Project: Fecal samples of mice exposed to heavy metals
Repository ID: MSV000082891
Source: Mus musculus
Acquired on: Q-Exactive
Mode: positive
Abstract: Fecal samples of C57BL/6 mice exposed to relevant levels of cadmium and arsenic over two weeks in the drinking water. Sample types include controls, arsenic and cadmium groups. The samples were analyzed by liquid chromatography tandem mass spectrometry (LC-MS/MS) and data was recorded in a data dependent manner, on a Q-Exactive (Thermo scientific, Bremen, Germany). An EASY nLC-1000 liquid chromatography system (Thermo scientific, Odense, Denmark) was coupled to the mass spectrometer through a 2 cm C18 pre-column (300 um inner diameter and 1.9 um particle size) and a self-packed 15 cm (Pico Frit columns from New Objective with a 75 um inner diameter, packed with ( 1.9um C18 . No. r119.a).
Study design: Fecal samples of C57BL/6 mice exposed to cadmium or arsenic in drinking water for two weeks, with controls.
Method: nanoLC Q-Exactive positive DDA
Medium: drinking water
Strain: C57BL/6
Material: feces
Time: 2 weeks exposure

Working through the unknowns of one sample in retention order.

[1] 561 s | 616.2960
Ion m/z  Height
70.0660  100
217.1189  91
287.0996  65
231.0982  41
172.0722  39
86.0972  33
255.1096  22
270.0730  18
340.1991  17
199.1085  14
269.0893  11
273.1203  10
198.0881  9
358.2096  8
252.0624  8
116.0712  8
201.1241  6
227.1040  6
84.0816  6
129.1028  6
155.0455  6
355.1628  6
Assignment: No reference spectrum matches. No formula scored well. Fragments with one fitting formula: 172.0722 C6H10N3O3+, 155.0455 C6H7N2O3+, 129.1028 C6H13N2O+, 116.0712 C5H10NO2+, 86.0972 C5H12N+, 84.0816 C5H10N+, 70.0660 C4H8N+. Often a marker: 86.0972 (leucine or isoleucine immonium), 70.0660 (proline immonium); isomers are possible.

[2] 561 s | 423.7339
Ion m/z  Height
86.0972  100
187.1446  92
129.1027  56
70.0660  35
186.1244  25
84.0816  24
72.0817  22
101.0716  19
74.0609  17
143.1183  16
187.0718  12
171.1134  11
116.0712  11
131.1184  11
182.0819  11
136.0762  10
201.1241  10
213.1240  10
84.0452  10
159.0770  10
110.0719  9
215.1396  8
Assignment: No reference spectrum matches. No formula scored well. Fragments with one fitting formula: 159.0770 C6H11N2O3+, 131.1184 C6H15N2O+, 116.0712 C5H10NO2+, 110.0719 C5H8N3+, 101.0716 C4H9N2O+, 86.0972 C5H12N+, 84.0816 C5H10N+, 84.0452 C4H6NO+, 74.0609 C3H8NO+, 72.0817 C4H10N+, 70.0660 C4H8N+. Often a marker: 86.0972 (leucine or isoleucine immonium), 84.0816 (lysine or pipecolate immonium), 70.0660 (proline immonium); isomers are possible.

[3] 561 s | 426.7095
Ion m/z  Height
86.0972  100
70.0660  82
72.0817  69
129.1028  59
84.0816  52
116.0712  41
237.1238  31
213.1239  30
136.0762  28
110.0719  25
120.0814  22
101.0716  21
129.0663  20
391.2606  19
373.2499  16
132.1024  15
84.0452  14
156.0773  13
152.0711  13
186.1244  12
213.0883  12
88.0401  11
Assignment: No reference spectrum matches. No formula scored well. Fragments with one fitting formula: 156.0773 C6H10N3O2+, 129.1028 C6H13N2O+, 129.0663 C5H9N2O2+, 120.0814 C8H10N+, 116.0712 C5H10NO2+, 110.0719 C5H8N3+, 101.0716 C4H9N2O+, 88.0401 C3H6NO2+, 86.0972 C5H12N+, 84.0816 C5H10N+, 84.0452 C4H6NO+, 72.0817 C4H10N+, 70.0660 C4H8N+. Often a marker: 120.0814 (phenylalanine immonium), 110.0719 (histidine immonium), 86.0972 (leucine or isoleucine immonium); isomers are possible.
